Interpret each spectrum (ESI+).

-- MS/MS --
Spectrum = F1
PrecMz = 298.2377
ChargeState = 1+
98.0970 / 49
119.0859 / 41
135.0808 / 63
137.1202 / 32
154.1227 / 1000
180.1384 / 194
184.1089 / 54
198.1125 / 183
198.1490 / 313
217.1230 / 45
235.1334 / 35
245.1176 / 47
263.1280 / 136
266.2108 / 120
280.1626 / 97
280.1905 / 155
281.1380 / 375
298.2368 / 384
C17H32NO3+; most likely C17H31NO3 as [M+H]+. No structure assigned. Observed at 4.0 min.
Peak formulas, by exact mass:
98.0970 C6H12N+
119.0859 C9H11+ loss of C8H21NO3
135.0808 C9H11O+ loss of C8H21NO2
154.1227 C9H16NO+ loss of C8H16O2
180.1384 C11H18NO+ loss of C6H14O2
198.1125 C10H16NO3+ loss of C7H16
198.1490 C11H20NO2+ loss of C6H12O
298.2368 C17H32NO3+ (precursor)

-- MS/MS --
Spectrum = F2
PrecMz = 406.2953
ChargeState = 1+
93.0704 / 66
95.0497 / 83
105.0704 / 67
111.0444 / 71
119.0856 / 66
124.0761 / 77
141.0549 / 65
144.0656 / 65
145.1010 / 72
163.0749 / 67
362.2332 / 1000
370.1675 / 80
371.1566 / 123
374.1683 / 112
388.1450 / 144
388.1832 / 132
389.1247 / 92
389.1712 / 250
Ion formula probably C24H40NO4+. Observed at 4.1 min.
Peak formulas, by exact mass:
93.0704 C7H9+
95.0497 C6H7O+
105.0704 C8H9+
111.0444 C6H7O2+
119.0856 C9H11+
124.0761 C7H10NO+
141.0549 C7H9O3+
144.0656 C6H10NO3+
145.1010 C11H13+
362.2332 C21H32NO4+ loss of C3H8

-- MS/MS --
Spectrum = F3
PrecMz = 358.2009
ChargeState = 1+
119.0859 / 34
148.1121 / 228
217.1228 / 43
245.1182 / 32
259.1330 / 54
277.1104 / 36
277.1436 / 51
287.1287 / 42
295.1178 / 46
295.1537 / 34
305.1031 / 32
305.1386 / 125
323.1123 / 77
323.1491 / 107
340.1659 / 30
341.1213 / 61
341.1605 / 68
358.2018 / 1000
Small ions: 148.1121 C10H14N+, 119.0859 C9H11+. Observed at 4.2 min.

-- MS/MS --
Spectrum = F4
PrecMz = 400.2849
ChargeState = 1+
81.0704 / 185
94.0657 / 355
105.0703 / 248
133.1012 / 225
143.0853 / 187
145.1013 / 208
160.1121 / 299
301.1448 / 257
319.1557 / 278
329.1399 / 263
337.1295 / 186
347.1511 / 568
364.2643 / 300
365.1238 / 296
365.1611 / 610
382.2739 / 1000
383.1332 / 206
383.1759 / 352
Mass differences fit 2 H2O to 364.2643. Small ions: 160.1121 C11H14N+, 145.1013 C11H13+, 105.0703 C8H9+, 94.0657 C6H8N+, 81.0704 C6H9+. Observed at 4.2 min.

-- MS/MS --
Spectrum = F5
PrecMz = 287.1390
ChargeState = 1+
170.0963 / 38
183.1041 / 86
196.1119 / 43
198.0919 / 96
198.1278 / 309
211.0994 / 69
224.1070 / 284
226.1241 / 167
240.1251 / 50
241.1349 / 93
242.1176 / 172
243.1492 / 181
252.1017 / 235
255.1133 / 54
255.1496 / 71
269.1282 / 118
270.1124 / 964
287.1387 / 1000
C16H19N2O3+; most likely C16H18N2O3 as [M+H]+. No structure assigned. Observed at 4.2 min.

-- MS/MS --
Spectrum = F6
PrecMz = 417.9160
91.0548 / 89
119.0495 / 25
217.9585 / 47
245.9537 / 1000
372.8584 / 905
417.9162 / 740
Reads as inorganic or metal-containing ion. Observed at 4.4 min.

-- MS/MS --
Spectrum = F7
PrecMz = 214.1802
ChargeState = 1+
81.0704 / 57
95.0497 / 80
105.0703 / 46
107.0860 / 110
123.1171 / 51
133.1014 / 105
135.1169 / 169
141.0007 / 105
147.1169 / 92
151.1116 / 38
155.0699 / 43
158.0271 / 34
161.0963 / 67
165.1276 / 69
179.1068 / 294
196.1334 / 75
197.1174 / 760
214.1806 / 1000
Ion formula probably C12H24NO2+. Observed at 4.5 min.

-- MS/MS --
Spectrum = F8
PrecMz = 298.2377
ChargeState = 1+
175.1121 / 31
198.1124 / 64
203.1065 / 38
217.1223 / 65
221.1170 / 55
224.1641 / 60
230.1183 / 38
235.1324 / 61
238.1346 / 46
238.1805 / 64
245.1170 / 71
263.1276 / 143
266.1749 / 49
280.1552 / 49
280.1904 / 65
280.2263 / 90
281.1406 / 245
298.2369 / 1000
No confident match or formula. Observed at 4.6 min.

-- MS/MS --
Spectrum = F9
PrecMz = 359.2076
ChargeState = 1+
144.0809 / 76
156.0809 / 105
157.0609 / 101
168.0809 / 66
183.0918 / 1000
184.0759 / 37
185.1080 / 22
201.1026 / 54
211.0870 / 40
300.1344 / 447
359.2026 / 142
Mass differences fit C3H9N to 300.1344. Candidate ion formulas, none certain: C19H27N4O3+, score 0.75. Top candidate: [M+H]+ of C19H26N4O3. If C19H27N4O3+: fragment formulas: 300.1344 C16H18N3O3+, 201.1026 C12H13N2O+, 183.0918 C12H11N2+, 168.0809 C12H10N+, 157.0609 C6H9N2O3+, 156.0809 C11H10N+, 144.0809 C10H10N+. Observed at 4.8 min.

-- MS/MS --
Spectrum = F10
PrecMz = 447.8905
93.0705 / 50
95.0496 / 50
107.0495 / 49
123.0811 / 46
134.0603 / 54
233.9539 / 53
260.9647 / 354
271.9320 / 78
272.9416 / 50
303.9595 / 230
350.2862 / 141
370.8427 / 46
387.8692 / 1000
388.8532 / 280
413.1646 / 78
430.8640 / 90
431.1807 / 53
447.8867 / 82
Reads as inorganic or metal-containing ion. Observed at 4.8 min.

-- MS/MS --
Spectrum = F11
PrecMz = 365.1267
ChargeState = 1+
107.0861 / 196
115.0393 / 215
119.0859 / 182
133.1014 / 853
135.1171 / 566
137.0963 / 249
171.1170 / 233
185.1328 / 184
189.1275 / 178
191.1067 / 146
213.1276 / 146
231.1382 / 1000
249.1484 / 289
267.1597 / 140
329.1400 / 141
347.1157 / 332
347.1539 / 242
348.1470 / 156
Ion formula probably C15H25O8S+. Another ion of the same compound would help confirm this. Observed at 4.9 min.
Peak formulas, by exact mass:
107.0861 C8H11+
115.0393 C5H7O3+
119.0859 C9H11+
135.1171 C10H15+
137.0963 C9H13O+
171.1170 C13H15+ loss of C2H10O8S
185.1328 C14H17+ loss of CH8O8S
189.1275 C13H17O+ loss of C2H8O7S
191.1067 C12H15O2+ loss of C3H10O6S
267.1597 C15H23O4+ loss of H2O4S

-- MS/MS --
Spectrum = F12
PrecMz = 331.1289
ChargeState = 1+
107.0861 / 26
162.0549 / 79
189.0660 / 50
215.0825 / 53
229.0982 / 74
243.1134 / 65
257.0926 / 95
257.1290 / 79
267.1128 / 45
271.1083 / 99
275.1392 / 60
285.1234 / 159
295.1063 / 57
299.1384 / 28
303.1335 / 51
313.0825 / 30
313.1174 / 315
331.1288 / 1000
The ion is C17H19N2O5+. Observed at 5.1 min.
Peak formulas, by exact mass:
107.0861 C8H11+
162.0549 C9H8NO2+ loss of C8H11NO3
189.0660 C10H9N2O2+ loss of C7H10O3
215.0825 C12H11N2O2+ loss of C5H8O3
229.0982 C13H13N2O2+ loss of C4H6O3
243.1134 C14H15N2O2+ loss of C3H4O3
257.0926 C14H13N2O3+ loss of C3H6O2
257.1290 C15H17N2O2+ loss of C2H2O3
267.1128 C16H15N2O2+ loss of CH2O2 + H2O
271.1083 C15H15N2O3+ loss of C2H4O2
275.1392 C15H19N2O3+ loss of C2O2
285.1234 C16H17N2O3+ loss of CH2O2
331.1288 C17H19N2O5+ (precursor)

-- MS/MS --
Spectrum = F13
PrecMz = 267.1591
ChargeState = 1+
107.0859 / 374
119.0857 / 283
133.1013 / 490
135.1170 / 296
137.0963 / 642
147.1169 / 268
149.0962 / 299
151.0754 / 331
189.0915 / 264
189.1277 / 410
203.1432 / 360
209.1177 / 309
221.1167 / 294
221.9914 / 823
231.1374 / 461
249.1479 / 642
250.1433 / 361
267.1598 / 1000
The ion is C15H23O4+. Observed at 5.1 min.
Peak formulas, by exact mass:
107.0859 C8H11+ loss of C7H12O4
119.0857 C9H11+ loss of C6H12O4
135.1170 C10H15+ loss of C5H8O4
137.0963 C9H13O+ loss of C6H10O3
147.1169 C11H15+ loss of C4H8O4
149.0962 C10H13O+ loss of C5H10O3
151.0754 C9H11O2+ loss of C6H12O2
189.0915 C12H13O2+ loss of C3H10O2
189.1277 C13H17O+ loss of C2H6O3
203.1432 C14H19O+ loss of CH2O2 + H2O
209.1177 C12H17O3+ loss of C3H6O
267.1598 C15H23O4+ (precursor)

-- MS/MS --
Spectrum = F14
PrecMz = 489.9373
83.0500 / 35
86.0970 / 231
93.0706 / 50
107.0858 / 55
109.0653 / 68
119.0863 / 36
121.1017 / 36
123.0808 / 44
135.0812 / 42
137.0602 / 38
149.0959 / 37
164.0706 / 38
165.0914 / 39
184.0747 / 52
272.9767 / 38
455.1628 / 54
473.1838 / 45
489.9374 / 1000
Small ions: 135.0812 C9H11O+, 123.0808 C8H11O+, 121.1017 C9H13+, 119.0863 C9H11+, 109.0653 C7H9O+, 107.0858 C8H11+, 93.0706 C7H9+, 86.0970 C5H12N+, 83.0500 C5H7O+. Observed at 5.2 min.

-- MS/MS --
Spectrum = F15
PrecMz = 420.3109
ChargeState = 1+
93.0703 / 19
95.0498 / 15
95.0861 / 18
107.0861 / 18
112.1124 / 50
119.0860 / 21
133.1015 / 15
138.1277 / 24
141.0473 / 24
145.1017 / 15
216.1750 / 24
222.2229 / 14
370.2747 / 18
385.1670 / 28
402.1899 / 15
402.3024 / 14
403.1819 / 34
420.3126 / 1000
Ion formula probably C25H42NO4+. Observed at 5.2 min.
Peak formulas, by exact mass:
93.0703 C7H9+
95.0498 C6H7O+
95.0861 C7H11+
107.0861 C8H11+
112.1124 C7H14N+
119.0860 C9H11+
138.1277 C9H16N+
145.1017 C11H13+
216.1750 C15H22N+
222.2229 C15H28N+ loss of C10H14O4
370.2747 C24H36NO2+ loss of CH6O2
402.3024 C25H40NO3+ loss of H2O
420.3126 C25H42NO4+ (precursor)

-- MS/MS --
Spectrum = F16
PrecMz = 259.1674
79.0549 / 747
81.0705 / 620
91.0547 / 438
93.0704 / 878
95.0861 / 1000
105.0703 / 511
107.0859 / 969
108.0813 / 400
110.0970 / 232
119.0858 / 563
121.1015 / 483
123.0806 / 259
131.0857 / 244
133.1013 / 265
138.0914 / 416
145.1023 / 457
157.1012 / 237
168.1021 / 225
Small ions: 157.1012 C12H13+, 123.0806 C8H11O+, 121.1015 C9H13+, 119.0858 C9H11+, 110.0970 C7H12N+, 108.0813 C7H10N+, 107.0859 C8H11+, 105.0703 C8H9+, 95.0861 C7H11+, 93.0704 C7H9+, 91.0547 C7H7+, 81.0705 C6H9+, 79.0549 C6H7+. Observed at 5.3 min.

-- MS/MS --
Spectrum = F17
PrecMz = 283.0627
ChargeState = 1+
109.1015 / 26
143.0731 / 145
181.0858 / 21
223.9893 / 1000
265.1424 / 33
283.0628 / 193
Ion formula probably C13H18BrN2+. What was isolated is the M+2 isotope of that ion. Observed at 5.4 min.

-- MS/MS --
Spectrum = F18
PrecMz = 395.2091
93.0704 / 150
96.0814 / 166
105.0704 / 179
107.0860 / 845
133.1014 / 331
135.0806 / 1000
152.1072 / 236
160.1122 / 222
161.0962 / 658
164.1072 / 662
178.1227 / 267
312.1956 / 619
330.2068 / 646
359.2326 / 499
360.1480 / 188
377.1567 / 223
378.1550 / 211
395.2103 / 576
Mass differences fit HCl to 359.2326. Small ions: 164.1072 C10H14NO+, 160.1122 C11H14N+, 152.1072 C9H14NO+, 135.0806 C9H11O+, 107.0860 C8H11+, 105.0704 C8H9+, 96.0814 C6H10N+, 93.0704 C7H9+. Observed at 5.5 min.

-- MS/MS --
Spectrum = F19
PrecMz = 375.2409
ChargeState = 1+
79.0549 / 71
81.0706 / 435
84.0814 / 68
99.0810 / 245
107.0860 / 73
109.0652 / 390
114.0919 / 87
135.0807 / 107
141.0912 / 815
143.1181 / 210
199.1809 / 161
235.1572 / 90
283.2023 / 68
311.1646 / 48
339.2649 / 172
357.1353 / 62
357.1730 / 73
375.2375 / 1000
Mass differences fit HCl to 339.2649. Small ions: 143.1181 C7H15N2O+, 141.0912 C8H13O2+, 135.0807 C9H11O+, 114.0919 C6H12NO+, 109.0652 C7H9O+, 107.0860 C8H11+, 99.0810 C6H11O+, 84.0814 C5H10N+, 81.0706 C6H9+, 79.0549 C6H7+. Observed at 5.6 min.

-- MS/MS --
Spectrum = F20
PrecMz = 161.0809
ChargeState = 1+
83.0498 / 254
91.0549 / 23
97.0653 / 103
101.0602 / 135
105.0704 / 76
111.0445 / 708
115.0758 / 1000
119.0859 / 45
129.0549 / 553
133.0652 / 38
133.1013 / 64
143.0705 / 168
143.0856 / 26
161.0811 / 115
Tentatively Methyl hexanedioate, COC(=O)CCCCC(=O)O or a related isomer (C7H12O4, [M+H]+). Observed at 5.7 min.
Candidates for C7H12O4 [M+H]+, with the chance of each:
0.28 Methyl hexanedioate, COC(=O)CCCCC(=O)O
0.07 pimelic acid, O=C(O)CCCCCC(=O)O
0.65 other
Peak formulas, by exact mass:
83.0498 C5H7O+ loss of C2H6O3
97.0653 C6H9O+ loss of CH2O2 + H2O
101.0602 C5H9O2+ loss of C2H4O2
111.0445 C6H7O2+ loss of CH6O2
115.0758 C6H11O2+ loss of CH2O2
129.0549 C6H9O3+ loss of CH4O
143.0705 C7H11O3+ loss of H2O
161.0811 C7H13O4+ (precursor)

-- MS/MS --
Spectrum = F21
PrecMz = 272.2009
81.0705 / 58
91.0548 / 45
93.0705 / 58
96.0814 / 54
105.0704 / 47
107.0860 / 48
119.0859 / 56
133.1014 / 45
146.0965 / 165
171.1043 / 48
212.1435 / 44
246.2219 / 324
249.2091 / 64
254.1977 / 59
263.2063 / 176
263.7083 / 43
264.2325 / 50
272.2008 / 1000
Small ions: 146.0965 C10H12N+, 119.0859 C9H11+, 107.0860 C8H11+, 105.0704 C8H9+, 96.0814 C6H10N+, 93.0705 C7H9+, 91.0548 C7H7+, 81.0705 C6H9+. Observed at 5.7 min.

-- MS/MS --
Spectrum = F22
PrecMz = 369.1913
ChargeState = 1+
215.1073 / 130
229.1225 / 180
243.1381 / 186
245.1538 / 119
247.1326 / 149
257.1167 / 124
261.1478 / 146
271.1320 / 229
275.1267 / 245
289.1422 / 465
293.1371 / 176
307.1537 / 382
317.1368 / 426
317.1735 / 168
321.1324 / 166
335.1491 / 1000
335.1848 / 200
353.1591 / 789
Ion formula probably C19H29O7+. Observed at 5.8 min.

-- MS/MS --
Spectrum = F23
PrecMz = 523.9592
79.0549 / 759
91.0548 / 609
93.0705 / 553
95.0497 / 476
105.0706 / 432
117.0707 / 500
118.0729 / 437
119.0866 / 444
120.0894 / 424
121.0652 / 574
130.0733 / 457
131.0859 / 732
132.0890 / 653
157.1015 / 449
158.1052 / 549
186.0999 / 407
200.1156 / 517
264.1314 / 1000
Small ions: 157.1015 C12H13+, 131.0859 C10H11+, 121.0652 C8H9O+, 117.0707 C9H9+, 105.0706 C8H9+, 95.0497 C6H7O+, 93.0705 C7H9+, 91.0548 C7H7+, 79.0549 C6H7+. Observed at 5.8 min.

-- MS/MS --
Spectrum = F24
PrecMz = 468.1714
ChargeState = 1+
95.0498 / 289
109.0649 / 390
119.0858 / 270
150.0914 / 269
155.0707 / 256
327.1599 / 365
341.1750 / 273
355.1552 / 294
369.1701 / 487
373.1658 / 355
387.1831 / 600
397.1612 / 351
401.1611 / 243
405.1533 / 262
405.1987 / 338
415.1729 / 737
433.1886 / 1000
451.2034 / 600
Small ions: 155.0707 C8H11O3+, 119.0858 C9H11+, 109.0649 C7H9O+, 95.0498 C6H7O+. Observed at 5.8 min.

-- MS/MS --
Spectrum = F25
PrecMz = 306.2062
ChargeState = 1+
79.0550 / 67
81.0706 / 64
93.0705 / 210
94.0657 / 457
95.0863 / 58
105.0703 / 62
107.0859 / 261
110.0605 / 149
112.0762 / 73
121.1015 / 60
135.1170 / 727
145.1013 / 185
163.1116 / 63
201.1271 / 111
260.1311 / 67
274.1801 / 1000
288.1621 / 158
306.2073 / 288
C18H28NO3+; most likely C18H27NO3 as [M+H]+. No structure assigned. Observed at 5.9 min.
Candidates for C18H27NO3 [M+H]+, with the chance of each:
0.42 12-anilino-12-oxododecanoic acid, O=C(O)CCCCCCCCCCC(=O)Nc1ccccc1
0.20 4-(undecanoylamino)benzoic acid, CCCCCCCCCCC(=O)Nc1ccc(C(=O)O)cc1
0.38 other
Peak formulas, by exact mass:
79.0550 C6H7+
81.0706 C6H9+
93.0705 C7H9+
94.0657 C6H8N+
95.0863 C7H11+
105.0703 C8H9+
107.0859 C8H11+ loss of C10H17NO3
110.0605 C6H8NO+ loss of C12H20O2
112.0762 C6H10NO+ loss of C12H18O2
121.1015 C9H13+ loss of C9H15NO3
135.1170 C10H15+ loss of C8H13NO3
145.1013 C11H13+ loss of C7H15NO3
163.1116 C11H15O+ loss of C7H13NO2
306.2073 C18H28NO3+ (precursor)

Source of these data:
Source given for the study: environmental samples
Instrument: Q Exactive
Material: seawater dissolved organic matter
Extract: solid-phase extraction, PPL cartridge
Setting: California Current Ecosystem, open ocean
Project: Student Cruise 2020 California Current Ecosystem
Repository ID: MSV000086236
